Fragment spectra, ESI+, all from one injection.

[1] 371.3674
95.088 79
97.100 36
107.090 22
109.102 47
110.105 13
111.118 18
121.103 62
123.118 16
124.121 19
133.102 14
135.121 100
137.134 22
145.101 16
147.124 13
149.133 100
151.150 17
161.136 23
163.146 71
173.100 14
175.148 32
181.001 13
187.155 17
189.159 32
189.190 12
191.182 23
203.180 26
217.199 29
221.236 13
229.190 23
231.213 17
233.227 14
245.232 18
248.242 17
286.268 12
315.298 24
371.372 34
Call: Best ion formula, uncertain: C27H47+. Much of the strong signal is not assigned to this ion. Retention 9.6 min.

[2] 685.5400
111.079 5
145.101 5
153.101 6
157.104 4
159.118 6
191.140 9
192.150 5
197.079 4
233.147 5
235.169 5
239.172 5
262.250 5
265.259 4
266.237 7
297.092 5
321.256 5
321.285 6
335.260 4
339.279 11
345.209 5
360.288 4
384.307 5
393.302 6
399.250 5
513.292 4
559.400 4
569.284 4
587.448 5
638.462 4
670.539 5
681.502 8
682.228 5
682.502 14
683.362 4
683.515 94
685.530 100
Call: Small ions: 159.118 C12H15+, 145.101 C11H13+. Retention 9.6 min.

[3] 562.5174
105.076 12
107.088 10
117.075 13
119.077 11
124.081 8
131.085 10 C10H11+
132.102 11 C6H14NO2+
145.100 8 C11H13+
147.108 10
161.133 9 C12H17+
174.109 12
193.164 8
245.234 11
251.263 8
262.251 100 C18H32N+
262.293 12
263.256 21
274.258 8
276.275 21
280.264 11 C18H34NO+
282.285 16
288.266 100
289.272 21
292.268 9
299.146 9
306.277 20 C20H36NO+
308.292 10
309.318 10 C21H41O+
310.313 23 C20H40NO+
352.349 10
431.400 9
438.193 8
507.423 9
510.331 8
559.530 9
560.478 8
Call: Best ion formula, uncertain: C36H68NO3+. Estimated probability 0.59. Retention 9.7 min.

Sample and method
Sample origin: Oculina patagonica
Instrument: maXis
Sample metadata: treatment: uninfected control; method: C18 reversed phase, ESI positive, maXis Q-TOF; setting: 20 °C; material: coral tissue
Study: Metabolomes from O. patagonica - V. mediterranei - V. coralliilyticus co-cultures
